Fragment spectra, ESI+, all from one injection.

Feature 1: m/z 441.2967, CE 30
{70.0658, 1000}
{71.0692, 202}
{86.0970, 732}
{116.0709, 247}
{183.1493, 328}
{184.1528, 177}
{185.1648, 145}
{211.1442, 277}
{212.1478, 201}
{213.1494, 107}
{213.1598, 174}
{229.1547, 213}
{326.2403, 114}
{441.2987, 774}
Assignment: By mass alone: 116.0709 C5H10NO2+.

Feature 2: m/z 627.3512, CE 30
{70.0658, 1000} "C4H8N+"
{120.0810, 56} "C8H10N+"
{127.0868, 192} "C6H11N2O+"
{155.0815, 360} "C7H11N2O2+"
{183.1493, 61} "C10H19N2O+"
{217.1337, 166} "C13H17N2O+"
{229.1547, 784} "C11H21N2O3+"
{245.1285, 94} "C14H17N2O2+"
{252.1341, 34}
{270.1448, 35}
{286.1761, 236} "C13H24N3O4+"
{337.2232, 43}
{383.2289, 669} "C18H31N4O5+"
{627.3504, 872} "C32H47N6O7+ precursor"
Assignment: [M+H]+ of C32H46N6O7; probably Isoleucine, L-prolyl-phenylalanyl-prolylglycyl-prolyl-, CCC(C)C(NC(=O)C1CCCN1C(=O)CNC(=O)C1CCCN1C(=O)C(Cc1ccccc1)NC(=O)C1CCCN1)C(=O)O or a near isomer. Class: Polypeptides. Estimated probability 0.74.
Possible structures for C32H46N6O7 [M+H]+ (probability): 0.74 Isoleucine, L-prolyl-phenylalanyl-prolylglycyl-prolyl-, CCC(C)C(NC(=O)C1CCCN1C(=O)CNC(=O)C1CCCN1C(=O)C(Cc1ccccc1)NC(=O)C1CCCN1)C(=O)O; 0.26 something else

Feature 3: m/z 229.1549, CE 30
{70.0658, 1000} "C4H8N+ (C7H13NO3 lost)"
{183.1493, 26}
{229.1548, 266} "C11H21N2O3+ precursor"
Assignment: C11H21N2O3+; most likely C11H20N2O3 as [M+H]+. No structure assigned. Class: Carboxylic acids and derivatives. Estimated probability 0.90.
Possible structures for C11H20N2O3 [M+H]+ (probability): 0.29 Pro-ile, CCC(C)C(NC(=O)C1CCCN1)C(=O)O; 0.71 something else

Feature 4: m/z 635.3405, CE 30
{70.0658, 1000} "C4H8N+"
{86.0970, 191} "C5H12N+"
{126.0550, 43} "C6H8NO2+"
{183.1492, 33}
{195.1129, 40}
{199.1078, 41} "C9H15N2O3+"
{217.1184, 377} "C9H17N2O4+"
{296.1605, 71} "C14H22N3O4+"
{314.1708, 774} "C14H24N3O5+"
{391.2338, 40}
{419.2288, 64}
{427.2552, 143} "C20H35N4O6+"
{617.3293, 127} "C30H45N6O8+ (H2O lost)"
{635.3399, 117} "C30H47N6O9+ precursor"
Assignment: C30H47N6O9+; most likely C30H46N6O9 as [M+H]+. No structure assigned. Estimated probability 0.78.
Possible structures for C30H46N6O9 [M+H]+ (probability): 0.12 CC(C)CC(NC(=O)C1CCCN1C(=O)C1CCC(=O)N1)C(=O)N1CCCC1C(=O)N1CCCC1C(=O)NC(C(=O)O)C(C)O (in silico); 0.88 something else

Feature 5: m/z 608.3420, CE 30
{70.0658, 1000} "C4H8N+"
{116.0709, 110} "C5H10NO2+"
{169.1335, 101} "C9H17N2O+"
{183.1493, 260} "C10H19N2O+"
{195.1130, 83} "C10H15N2O2+"
{197.1286, 125} "C10H17N2O2+"
{198.1320, 62}
{211.1443, 124} "C11H19N2O2+"
{213.1235, 156} "C10H17N2O3+"
{214.1270, 71}
{320.1605, 156} "C16H22N3O4+"
{326.2073, 138} "C16H28N3O4+"
{433.2448, 66} "C22H33N4O5+ (C6H13N3O3 lost)"
{493.2773, 194} "C23H37N6O6+ (C5H9NO2 lost)"
Assignment: C28H46N7O8+; most likely C28H45N7O8 as [M+H]+. No structure assigned. Estimated probability 0.75.

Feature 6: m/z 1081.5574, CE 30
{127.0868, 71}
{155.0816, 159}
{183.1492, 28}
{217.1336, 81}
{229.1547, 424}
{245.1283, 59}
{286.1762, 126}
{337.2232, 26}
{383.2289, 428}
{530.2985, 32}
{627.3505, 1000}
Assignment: By mass alone: 155.0816 C7H11N2O2+, 127.0868 C6H11N2O+.

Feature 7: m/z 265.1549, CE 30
{72.0815, 35}
{118.0866, 28}
{120.0811, 1000} "C8H10N+ (C6H11NO3 lost)"
{219.1494, 27}
{265.1548, 66} "C14H21N2O3+ precursor"
Assignment: [M+H]+ of C14H20N2O3; probably Phenylalanylvaline, CC(C)C(NC(=O)C(N)Cc1ccccc1)C(=O)O or a near isomer. Estimated probability 0.79.
Possible structures for C14H20N2O3 [M+H]+ (probability): 0.79 Phenylalanylvaline, CC(C)C(NC(=O)C(N)Cc1ccccc1)C(=O)O; 0.21 something else

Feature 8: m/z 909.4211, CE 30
{70.0658, 495} "C4H8N+"
{84.0450, 35}
{169.1337, 49} "C9H17N2O+"
{215.1392, 1000} "C10H19N2O3+"
{338.1349, 24}
{455.2138, 653}
Assignment: C40H61N8O16+; most likely C20H30N4O8 as [2M+H]+. No structure assigned. This ion alone may not settle the call. Estimated probability 0.73.

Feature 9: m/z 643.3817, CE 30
{70.0658, 1000} "C4H8N+"
{86.0971, 194} "C5H12N+"
{120.0810, 116} "C8H10N+"
{127.0868, 393} "C6H11N2O+"
{155.0816, 333} "C7H11N2O2+"
{183.1493, 632} "C10H19N2O+"
{211.1442, 277} "C11H19N2O2+"
{217.1337, 69} "C13H17N2O+"
{245.1861, 57} "C12H25N2O3+"
{284.1392, 91} "C16H18N3O2+"
{342.2388, 582} "C17H32N3O4+"
{489.3075, 78} "C26H41N4O5+ (C7H10N2O2 lost)"
{512.2867, 113} "C27H38N5O5+ (C6H13NO2 lost)"
{643.3820, 688} "C33H51N6O7+ precursor"
Assignment: [M+H]+ of C33H50N6O7; a weak lead is CCC(C)C(NC(=O)C1CCCN1C(=O)C(Cc1ccccc1)NC(=O)C1CCCN1C(=O)CN)C(=O)NC(CC(C)C)C(=O)O or something close to it. Class: Polypeptides. Estimated probability 0.51.
Possible structures for C33H50N6O7 [M+H]+ (probability): 0.20 CCC(C)C(NC(=O)C(NC(=O)C1CCCN1C(=O)C(Cc1ccccc1)NC(=O)C1CCCN1C(=O)CN)C(C)CC)C(=O)O; 0.08 CCC(C)C(NC(=O)C1CCCN1C(=O)C(Cc1ccccc1)NC(=O)C1CCCN1C(=O)CN)C(=O)NC(CC(C)C)C(=O)O; 0.72 something else

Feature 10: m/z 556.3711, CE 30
{70.0659, 922} "C4H8N+"
{71.0691, 23}
{72.0816, 107} "C4H10N+"
{84.0816, 30}
{86.0971, 215} "C5H12N+"
{116.0710, 410} "C5H10NO2+"
{183.1496, 28}
{185.1652, 187} "C10H21N2O+"
{213.1600, 177} "C11H21N2O2+"
{229.1550, 1000} "C11H21N2O3+"
{230.1142, 39}
{231.1175, 39}
{232.1191, 22}
{328.2232, 143} "C16H30N3O4+"
Assignment: Ion formula probably C27H50N5O7+. Estimated probability 0.72.

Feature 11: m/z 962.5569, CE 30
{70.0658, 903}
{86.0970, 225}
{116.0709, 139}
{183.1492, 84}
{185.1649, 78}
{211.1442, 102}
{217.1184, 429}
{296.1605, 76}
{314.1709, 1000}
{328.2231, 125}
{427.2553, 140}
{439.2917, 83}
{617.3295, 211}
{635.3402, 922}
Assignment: By mass alone: 116.0709 C5H10NO2+.

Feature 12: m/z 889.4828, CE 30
{70.0658, 920} "C4H8N+"
{127.0868, 122} "C6H11N2O+"
{136.0757, 161} "C8H10NO+"
{155.0815, 283} "C7H11N2O2+"
{217.1337, 281} "C13H17N2O+"
{229.1546, 934} "C11H21N2O3+"
{235.1441, 121} "C13H19N2O2+"
{245.1284, 167} "C14H17N2O2+"
{263.1389, 154} "C14H19N2O3+"
{286.1760, 287} "C13H24N3O4+"
{337.2238, 60} "C17H29N4O3+"
{383.2288, 987}
{627.3504, 516} "C32H47N6O7+"
{889.4820, 1000} "C46H65N8O10+ precursor"
Assignment: [M+H]+ of C46H64N8O10; a weak lead is CCC(C)C(NC(=O)C1CCCN1C(=O)CNC(=O)C1CCCN1C(=O)C(Cc1ccccc1)NC(=O)C1CCCN1C(=O)C(Cc1ccc(O)cc1)NC(=O)C(N)C(C)C)C(=O)O or something close to it. Estimated probability 0.52.
Possible structures for C46H64N8O10 [M+H]+ (probability): 0.23 CCC(C)C(NC(=O)C1CCCN1C(=O)CNC(=O)C1CCCN1C(=O)C(Cc1ccccc1)NC(=O)C1CCCN1C(=O)C(Cc1ccc(O)cc1)NC(=O)C(N)C(C)C)C(=O)O; 0.03 CCC(C)C(NC(=O)C1CCCN1C(=O)CNC(=O)C1CCCN1C(=O)C(Cc1ccccc1)NC(=O)C1CCCN1C(=O)C(NC(=O)C(N)Cc1ccc(O)cc1)C(C)C)C(=O)O (in silico); 0.74 something else

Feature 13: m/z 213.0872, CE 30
{72.0815, 681} "C4H10N+ (C5H3NO4 lost)"
{74.0608, 539} "C3H8NO+ (C6H5NO3 lost)"
{84.0451, 640} "C4H6NO+ (C5H7NO3 lost)"
{86.0971, 1000}
{111.0557, 104} "C5H7N2O+ (C4H6O3 lost)"
{139.0867, 89} "C7H11N2O+ (C2H2O3 lost)"
{140.0707, 434} "C7H10NO2+ (C2H3NO2 lost)"
{141.0660, 78} "C6H9N2O2+ (C3H4O2 lost)"
{167.0816, 274} "C8H11N2O2+ (CH2O2 lost)"
{169.0609, 178} "C7H9N2O3+ (C2H4O lost)"
{185.0923, 119} "C8H13N2O3+ (CO lost)"
{185.1650, 141}
{195.0766, 188} "C9H11N2O3+ (H2O lost)"
{213.0873, 102} "C9H13N2O4+ precursor"
Assignment: Composition C9H13N2O4+; not identified further. Estimated probability 0.98.
Possible structures for C9H14N2O5 [M+H-H2O]+ (probability): 0.16 CC(O)C(NC(=O)C1CCC(=O)N1)C(=O)O; 0.04 CC(O)C1NC(=O)C(CCC(=O)O)NC1=O (in silico); 0.80 something else

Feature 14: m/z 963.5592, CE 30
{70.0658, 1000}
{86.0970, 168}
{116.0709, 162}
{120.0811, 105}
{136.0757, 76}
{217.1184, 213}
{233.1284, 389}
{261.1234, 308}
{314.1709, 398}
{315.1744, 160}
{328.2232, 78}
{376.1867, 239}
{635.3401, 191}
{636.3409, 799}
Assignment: By mass alone: 136.0757 C8H10NO+, 120.0811 C8H10N+, 116.0709 C5H10NO2+.

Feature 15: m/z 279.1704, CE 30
{69.0706, 38}
{86.0970, 1000} "C5H12N+ (C10H11NO3 lost)"
{120.0810, 73} "C8H10N+ (C7H13NO3 lost)"
{166.0863, 100} "C9H12NO2+ (C6H11NO lost)"
{279.1704, 60} "C15H23N2O3+ precursor"
Assignment: [M+H]+ of C15H22N2O3; a weak lead is H-Leu-Phe-OH, CC(C)CC(N)C(=O)NC(Cc1ccccc1)C(=O)O or something close to it. Estimated probability 0.52.
Possible structures for C15H22N2O3 [M+H]+ (probability): 0.52 H-Leu-Phe-OH, CC(C)CC(N)C(=O)NC(Cc1ccccc1)C(=O)O; 0.06 H-Ile-Phe, CCC(C)C(N)C(=O)NC(Cc1ccccc1)C(=O)O; 0.42 something else
